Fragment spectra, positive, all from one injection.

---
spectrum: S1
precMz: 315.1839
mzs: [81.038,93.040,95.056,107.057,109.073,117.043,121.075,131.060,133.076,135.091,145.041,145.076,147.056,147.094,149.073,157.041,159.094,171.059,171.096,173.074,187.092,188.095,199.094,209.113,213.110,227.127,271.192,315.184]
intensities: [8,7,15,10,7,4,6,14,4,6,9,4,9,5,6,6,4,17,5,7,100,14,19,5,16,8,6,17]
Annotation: Small ions: 135.091 C8H11N2+, 131.060 C8H7N2+. No formula scored well. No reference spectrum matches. Eluted at 294 s.

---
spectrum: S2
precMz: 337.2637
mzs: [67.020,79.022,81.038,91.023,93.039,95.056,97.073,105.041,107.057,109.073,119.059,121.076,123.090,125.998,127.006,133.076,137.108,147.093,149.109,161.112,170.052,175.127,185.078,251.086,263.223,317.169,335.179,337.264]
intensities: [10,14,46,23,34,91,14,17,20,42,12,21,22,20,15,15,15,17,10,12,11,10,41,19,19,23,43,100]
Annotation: Small ions: 137.108 C8H13N2+, 133.076 C8H9N2+, 121.076 C7H9N2+. No formula scored well. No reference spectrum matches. Eluted at 301 s.

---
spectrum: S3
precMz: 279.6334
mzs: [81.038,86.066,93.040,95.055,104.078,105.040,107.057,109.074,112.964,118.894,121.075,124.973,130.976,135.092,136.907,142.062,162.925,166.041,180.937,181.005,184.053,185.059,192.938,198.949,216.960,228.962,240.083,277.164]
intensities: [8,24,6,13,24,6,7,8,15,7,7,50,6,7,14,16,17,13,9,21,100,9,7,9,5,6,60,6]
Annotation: No formula scored well. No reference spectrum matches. Eluted at 288 s.

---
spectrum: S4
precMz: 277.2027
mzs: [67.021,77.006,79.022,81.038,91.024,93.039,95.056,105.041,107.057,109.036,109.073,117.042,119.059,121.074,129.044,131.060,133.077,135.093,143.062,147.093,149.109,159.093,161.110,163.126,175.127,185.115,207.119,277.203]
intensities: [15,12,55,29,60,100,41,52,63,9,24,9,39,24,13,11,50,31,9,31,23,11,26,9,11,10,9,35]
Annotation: Small ions: 131.060 C8H7N2+. No formula scored well. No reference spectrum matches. Eluted at 277 s.

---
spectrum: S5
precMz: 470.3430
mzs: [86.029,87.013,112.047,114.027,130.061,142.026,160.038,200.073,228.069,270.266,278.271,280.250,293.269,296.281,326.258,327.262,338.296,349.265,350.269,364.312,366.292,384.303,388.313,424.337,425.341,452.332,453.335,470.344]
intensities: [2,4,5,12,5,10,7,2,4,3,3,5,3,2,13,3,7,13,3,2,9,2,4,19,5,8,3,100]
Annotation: Neutral losses: H2O to 452.332, CH2O2 to 424.337. No formula scored well. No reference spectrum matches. Eluted at 300 s.

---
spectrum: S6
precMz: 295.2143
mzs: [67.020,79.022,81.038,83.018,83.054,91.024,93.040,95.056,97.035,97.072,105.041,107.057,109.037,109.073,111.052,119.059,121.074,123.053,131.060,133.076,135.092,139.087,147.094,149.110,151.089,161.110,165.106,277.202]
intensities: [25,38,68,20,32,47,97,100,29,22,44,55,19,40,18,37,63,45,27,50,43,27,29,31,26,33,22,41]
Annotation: Neutral losses: H2O to 277.202. Small ions: 139.087 C7H11N2O+, 135.092 C8H11N2+, 133.076 C8H9N2+, 131.060 C8H7N2+. No formula scored well. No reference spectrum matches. Eluted at 276 s.

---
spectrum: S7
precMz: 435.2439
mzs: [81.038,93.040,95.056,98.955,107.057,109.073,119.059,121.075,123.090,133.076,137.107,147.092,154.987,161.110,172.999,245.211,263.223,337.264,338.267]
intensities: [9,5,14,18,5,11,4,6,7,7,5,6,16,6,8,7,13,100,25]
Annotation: Small ions: 137.107 C8H13N2+, 133.076 C8H9N2+. No formula scored well. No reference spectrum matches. Eluted at 300 s.

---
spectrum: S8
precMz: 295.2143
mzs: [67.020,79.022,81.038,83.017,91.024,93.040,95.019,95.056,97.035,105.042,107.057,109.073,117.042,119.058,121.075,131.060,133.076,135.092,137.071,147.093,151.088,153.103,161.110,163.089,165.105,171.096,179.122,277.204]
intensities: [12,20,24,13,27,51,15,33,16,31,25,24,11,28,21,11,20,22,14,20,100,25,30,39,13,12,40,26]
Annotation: Neutral losses: H2O to 277.204. Small ions: 135.092 C8H11N2+, 133.076 C8H9N2+, 131.060 C8H7N2+. No formula scored well. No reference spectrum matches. Eluted at 309 s.

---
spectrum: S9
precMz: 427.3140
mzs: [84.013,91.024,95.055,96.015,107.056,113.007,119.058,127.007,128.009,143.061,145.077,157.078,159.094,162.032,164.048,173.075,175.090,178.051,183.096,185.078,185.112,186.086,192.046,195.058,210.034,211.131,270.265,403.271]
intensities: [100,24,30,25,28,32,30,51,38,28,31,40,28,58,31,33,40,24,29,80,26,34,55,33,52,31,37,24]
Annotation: Small ions: 143.061 C9H7N2+. No formula scored well. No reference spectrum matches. Eluted at 270 s.

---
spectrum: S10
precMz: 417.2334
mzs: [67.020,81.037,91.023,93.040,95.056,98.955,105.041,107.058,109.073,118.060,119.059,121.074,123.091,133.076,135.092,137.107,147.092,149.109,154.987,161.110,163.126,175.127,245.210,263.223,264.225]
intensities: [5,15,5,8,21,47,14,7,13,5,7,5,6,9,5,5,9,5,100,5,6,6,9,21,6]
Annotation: Small ions: 133.076 C8H9N2+, 123.091 C7H11N2+. No formula scored well. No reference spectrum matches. Eluted at 303 s.

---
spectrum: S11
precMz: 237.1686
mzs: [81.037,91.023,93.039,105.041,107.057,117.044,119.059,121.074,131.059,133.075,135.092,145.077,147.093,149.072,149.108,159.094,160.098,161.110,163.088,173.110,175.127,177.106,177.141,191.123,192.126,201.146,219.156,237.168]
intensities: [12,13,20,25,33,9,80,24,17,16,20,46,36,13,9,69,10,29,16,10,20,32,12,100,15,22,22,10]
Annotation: Neutral losses: 2 H2O to 201.146. Small ions: 133.075 C8H9N2+. No formula scored well. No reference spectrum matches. Eluted at 273 s.

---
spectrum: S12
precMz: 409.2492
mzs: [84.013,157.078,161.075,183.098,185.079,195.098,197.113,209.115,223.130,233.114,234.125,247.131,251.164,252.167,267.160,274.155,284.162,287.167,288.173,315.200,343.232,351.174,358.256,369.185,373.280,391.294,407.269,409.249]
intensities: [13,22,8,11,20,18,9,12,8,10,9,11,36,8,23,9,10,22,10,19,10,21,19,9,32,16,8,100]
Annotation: Ion formula probably C25H33N2O3+. This scan alone may not settle the call. Eluted at 262 s.

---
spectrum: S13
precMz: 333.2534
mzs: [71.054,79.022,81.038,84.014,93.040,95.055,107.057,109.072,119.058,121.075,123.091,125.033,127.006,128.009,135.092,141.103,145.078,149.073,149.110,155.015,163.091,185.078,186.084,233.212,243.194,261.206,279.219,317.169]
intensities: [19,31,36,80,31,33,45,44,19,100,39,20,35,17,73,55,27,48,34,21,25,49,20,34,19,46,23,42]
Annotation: Small ions: 135.092 C8H11N2+, 123.091 C7H11N2+. No formula scored well. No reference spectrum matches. Eluted at 266 s.

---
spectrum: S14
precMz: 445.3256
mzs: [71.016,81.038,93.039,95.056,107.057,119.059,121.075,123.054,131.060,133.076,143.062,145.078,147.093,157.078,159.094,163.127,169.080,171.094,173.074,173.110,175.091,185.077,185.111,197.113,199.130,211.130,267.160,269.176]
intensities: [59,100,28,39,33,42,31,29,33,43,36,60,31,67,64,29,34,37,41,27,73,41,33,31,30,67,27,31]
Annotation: Small ions: 133.076 C8H9N2+, 131.060 C8H7N2+. No formula scored well. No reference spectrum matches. Eluted at 269 s.

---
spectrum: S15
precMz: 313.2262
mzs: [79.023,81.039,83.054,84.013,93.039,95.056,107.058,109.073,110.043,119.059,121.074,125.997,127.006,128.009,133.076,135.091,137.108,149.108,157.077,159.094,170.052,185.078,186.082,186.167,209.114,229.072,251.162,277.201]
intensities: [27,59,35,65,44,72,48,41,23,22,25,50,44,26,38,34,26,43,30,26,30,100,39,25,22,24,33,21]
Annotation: Small ions: 137.108 C8H13N2+, 135.091 C8H11N2+, 133.076 C8H9N2+. No formula scored well. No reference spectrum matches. Eluted at 278 s.

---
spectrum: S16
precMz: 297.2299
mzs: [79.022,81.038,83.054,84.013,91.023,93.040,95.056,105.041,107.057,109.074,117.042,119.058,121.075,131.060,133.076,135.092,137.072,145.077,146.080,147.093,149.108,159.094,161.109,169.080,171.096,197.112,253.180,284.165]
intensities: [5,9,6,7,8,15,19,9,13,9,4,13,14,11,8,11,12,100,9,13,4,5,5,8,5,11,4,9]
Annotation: Small ions: 135.092 C8H11N2+, 133.076 C8H9N2+. No formula scored well. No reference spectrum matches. Eluted at 261 s.

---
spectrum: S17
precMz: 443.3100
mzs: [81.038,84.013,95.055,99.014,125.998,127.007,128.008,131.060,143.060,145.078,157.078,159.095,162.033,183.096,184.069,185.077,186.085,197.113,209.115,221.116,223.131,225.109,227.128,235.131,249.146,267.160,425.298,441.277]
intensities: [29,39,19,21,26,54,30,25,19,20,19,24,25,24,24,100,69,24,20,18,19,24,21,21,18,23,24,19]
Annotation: Neutral losses: H2O to 425.298. Small ions: 143.060 C9H7N2+, 131.060 C8H7N2+. No formula scored well. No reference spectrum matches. Eluted at 258 s.

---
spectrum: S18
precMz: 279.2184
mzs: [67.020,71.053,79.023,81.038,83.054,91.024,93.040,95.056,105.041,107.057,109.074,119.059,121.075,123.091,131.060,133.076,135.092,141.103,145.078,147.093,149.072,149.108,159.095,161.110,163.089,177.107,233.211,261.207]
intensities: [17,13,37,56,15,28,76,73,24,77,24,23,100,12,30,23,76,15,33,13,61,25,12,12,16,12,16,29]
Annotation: Neutral losses: H2O to 261.207, CH2O2 to 233.211. Small ions: 135.092 C8H11N2+, 133.076 C8H9N2+, 123.091 C7H11N2+. No formula scored well. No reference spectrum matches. Eluted at 265 s.

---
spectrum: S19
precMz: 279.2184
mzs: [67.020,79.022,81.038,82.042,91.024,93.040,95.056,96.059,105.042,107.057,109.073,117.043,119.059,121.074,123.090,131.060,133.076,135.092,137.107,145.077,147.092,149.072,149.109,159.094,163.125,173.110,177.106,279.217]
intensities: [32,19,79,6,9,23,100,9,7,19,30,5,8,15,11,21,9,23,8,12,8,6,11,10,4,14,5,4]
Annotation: Small ions: 137.107 C8H13N2+, 135.092 C8H11N2+, 133.076 C8H9N2+. No formula scored well. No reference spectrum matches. Eluted at 301 s.

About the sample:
Organism or sample type: Amanita gemmata
Mass spectrometer: impact HD
Sample metadata: setting: wild collected, mushroom festival, rural; material: mushroom fruiting body tissue; extract: methanol
Title: Mount Pisgah Mushrooms 2019 Samples
MassIVE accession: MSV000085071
